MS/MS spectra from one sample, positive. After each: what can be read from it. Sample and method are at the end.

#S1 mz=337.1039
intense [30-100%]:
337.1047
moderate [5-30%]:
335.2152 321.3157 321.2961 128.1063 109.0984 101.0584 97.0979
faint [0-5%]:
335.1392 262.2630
Ion formula probably C18H18NaO5+. This scan alone may not settle the call. Retention time: 516 s.

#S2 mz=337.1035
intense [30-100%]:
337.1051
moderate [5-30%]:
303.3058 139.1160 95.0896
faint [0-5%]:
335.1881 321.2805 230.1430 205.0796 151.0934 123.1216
Ion formula probably C18H18NaO5+. This scan alone may not settle the call. Retention time: 517 s.

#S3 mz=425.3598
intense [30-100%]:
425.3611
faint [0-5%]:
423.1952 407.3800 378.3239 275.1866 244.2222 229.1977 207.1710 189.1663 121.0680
Ion formula probably C26H49O4+. This scan alone may not settle the call. Retention time: 518 s.

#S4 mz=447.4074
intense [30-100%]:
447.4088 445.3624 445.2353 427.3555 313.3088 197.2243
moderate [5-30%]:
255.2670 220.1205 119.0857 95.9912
Ion formula probably C26H55O5+. This scan alone may not settle the call. Retention time: 519 s.

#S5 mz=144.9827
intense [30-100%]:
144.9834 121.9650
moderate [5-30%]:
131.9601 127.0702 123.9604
Ion formula probably C5H2N2NaS+. This scan alone may not settle the call. Retention time: 520 s.

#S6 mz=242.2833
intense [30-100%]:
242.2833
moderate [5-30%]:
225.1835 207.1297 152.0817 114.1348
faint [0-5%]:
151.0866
Ion formula C16H36N+; adduct and structure open. Retention time: 520 s.

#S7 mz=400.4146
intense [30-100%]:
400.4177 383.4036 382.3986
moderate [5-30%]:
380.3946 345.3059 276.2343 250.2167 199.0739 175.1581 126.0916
Ion formula probably C25H54NO2+. This scan alone may not settle the call. Retention time: 523 s.

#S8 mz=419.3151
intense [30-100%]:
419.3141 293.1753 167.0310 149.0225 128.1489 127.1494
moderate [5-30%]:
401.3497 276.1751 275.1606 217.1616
Ion formula probably C26H43O4+. This scan alone may not settle the call. Retention time: 523 s.

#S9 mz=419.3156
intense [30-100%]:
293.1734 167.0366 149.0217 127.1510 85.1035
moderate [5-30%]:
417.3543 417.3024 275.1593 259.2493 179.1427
Ion formula C26H43O4+; adduct and structure open. This scan alone may not settle the call. Much of the strong signal is not assigned to this ion. Retention time: 524 s.

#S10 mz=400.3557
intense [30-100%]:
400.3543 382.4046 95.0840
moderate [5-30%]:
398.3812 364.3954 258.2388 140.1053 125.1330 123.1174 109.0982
Small ions: 125.1330 C9H17+, 123.1174 C9H15+. No formula scored well. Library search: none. Retention time: 524 s.

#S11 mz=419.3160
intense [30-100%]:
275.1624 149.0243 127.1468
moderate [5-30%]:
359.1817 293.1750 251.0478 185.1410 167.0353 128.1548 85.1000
Ion formula C26H43O4+; adduct and structure open. This scan alone may not settle the call. Retention time: 525 s.

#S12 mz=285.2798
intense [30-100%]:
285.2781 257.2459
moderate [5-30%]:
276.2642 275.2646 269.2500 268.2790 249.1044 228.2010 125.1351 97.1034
Ion formula C18H37O2+; adduct and structure open. This scan alone may not settle the call. Retention time: 527 s.

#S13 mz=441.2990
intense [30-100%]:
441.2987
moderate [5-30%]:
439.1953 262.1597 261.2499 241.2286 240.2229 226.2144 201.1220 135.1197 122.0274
Ion formula probably C26H42NaO4+. Another ion of the same compound would help confirm this. Retention time: 528 s.

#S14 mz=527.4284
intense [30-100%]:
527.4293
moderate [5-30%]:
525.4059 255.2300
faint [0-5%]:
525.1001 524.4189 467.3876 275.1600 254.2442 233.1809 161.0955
Ion formula probably C29H60NaO6+. Another ion of the same compound would help confirm this. Retention time: 530 s.

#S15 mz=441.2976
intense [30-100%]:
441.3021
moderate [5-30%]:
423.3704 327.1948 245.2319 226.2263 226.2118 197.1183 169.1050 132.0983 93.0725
Ion formula probably C26H42NaO4+. Another ion of the same compound would help confirm this. Retention time: 531 s.

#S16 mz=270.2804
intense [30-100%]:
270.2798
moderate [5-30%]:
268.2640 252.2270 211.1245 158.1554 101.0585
Ion formula probably C17H36NO+. This scan alone may not settle the call. Retention time: 534 s.

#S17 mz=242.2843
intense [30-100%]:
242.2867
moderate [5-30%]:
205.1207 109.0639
Ion formula C16H36N+; adduct and structure open. This scan alone may not settle the call. Retention time: 534 s.

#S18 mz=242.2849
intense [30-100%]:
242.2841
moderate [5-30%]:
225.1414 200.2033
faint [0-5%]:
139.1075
Ion formula probably C16H36N+. Retention time: 537 s.

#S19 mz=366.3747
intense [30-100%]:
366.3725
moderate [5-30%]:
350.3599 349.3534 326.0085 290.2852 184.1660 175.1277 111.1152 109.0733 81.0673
Ion formula probably C24H48NO+. This scan alone may not settle the call. Retention time: 537 s.

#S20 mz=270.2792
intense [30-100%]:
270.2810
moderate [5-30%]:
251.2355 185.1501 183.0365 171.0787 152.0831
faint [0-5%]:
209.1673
Ion formula probably C17H36NO+. This scan alone may not settle the call. Retention time: 540 s.

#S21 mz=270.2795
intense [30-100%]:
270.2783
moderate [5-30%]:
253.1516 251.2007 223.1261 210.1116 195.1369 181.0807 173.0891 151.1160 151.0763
Ion formula probably C17H36NO+. This scan alone may not settle the call. Retention time: 541 s.

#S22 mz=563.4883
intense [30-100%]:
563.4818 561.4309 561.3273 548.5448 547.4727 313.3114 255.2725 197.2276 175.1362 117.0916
No formula scored well. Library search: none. Retention time: 543 s.

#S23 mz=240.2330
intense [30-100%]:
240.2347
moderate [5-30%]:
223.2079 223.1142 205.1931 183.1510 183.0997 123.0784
Ion formula probably C15H30NO+. This scan alone may not settle the call. Retention time: 544 s.

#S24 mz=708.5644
intense [30-100%]:
227.2015 [C14H27O2+]
moderate [5-30%]:
708.5701 [C38H78NO10+ precursor] 579.9778 255.2385 228.2058 199.1693 [C12H23O2+]
faint [0-5%]:
664.0753 284.2614 [C17H34NO2+] 175.1340 [C9H19O3+] 157.1220 [C9H17O2+]
Ion C38H78NO10+, likely [M+NH4]+ of C38H74O10; structure open. Likely class: Glycerolipids. This scan alone may not settle the call. Retention time: 547 s.
Possible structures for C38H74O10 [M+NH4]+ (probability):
  CCCCCCCCCCCC(=O)OCCOCCOCCOCCOCCOCCOCCOC(=O)CCCCCCCCCCC (0.39)
  none of these (0.61)

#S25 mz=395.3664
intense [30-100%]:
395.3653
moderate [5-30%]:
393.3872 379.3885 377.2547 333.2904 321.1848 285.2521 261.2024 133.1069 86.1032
Ion formula probably C29H47+. This scan alone may not settle the call. Much of the strong signal is not assigned to this ion. Retention time: 551 s.

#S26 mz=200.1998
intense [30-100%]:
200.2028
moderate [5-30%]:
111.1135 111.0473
Ion formula C12H26NO+; adduct and structure open. This scan alone may not settle the call. Retention time: 553 s.

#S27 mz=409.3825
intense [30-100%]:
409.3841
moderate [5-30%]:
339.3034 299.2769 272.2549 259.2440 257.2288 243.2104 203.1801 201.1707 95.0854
Ion formula probably C30H49+. Retention time: 553 s.

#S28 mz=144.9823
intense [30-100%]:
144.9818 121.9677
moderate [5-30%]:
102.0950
Reads as inorganic or metal-containing ion. Retention time: 554 s.

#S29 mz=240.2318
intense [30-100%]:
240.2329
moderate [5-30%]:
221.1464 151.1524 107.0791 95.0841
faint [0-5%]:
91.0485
Ion formula probably C15H30NO+. Retention time: 554 s.

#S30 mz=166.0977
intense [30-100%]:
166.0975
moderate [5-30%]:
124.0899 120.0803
Ion C8H12N3O+, likely [M+H]+ of C8H11N3O; structure open. Retention time: 554 s.

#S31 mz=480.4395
intense [30-100%]:
244.2282 [C14H30NO2+] 226.2174 [C14H28NO+]
moderate [5-30%]:
480.4344 254.2458 245.2367 227.2178
faint [0-5%]:
309.2976 207.1375 [C13H19O2+] 139.1096 91.0520
Ion formula probably C30H58NO3+. This scan alone may not settle the call. Retention time: 556 s.

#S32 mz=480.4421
intense [30-100%]:
244.2276 [C14H30NO2+] 226.2168 [C14H28NO+]
moderate [5-30%]:
480.4414 [C30H58NO3+ precursor] 254.2436 245.2315 227.2219
faint [0-5%]:
255.2468 203.1292 124.0827 95.0877
Ion formula probably C30H58NO3+. This scan alone may not settle the call. Retention time: 557 s.

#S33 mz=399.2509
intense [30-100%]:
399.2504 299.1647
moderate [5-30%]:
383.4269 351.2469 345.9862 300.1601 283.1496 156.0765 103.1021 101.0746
Ion formula C18H40O7P+; adduct and structure open. This scan alone may not settle the call. Retention time: 558 s.

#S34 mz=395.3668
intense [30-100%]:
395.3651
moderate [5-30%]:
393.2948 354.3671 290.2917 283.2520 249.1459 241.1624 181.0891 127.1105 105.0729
Ion formula probably C29H47+. This scan alone may not settle the call. Much of the strong signal is not assigned to this ion. Retention time: 559 s.

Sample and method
Organism or sample type: Homo sapiens
Mass spectrometer: maXis
Study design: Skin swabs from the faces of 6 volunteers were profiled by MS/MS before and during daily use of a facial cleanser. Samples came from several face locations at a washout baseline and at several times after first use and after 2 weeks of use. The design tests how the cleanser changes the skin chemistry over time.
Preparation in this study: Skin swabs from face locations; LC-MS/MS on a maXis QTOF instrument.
Run details: time: day 1, 8 hours after first use; treatment: Colgate facial cleanser; material: facial skin swab
Study: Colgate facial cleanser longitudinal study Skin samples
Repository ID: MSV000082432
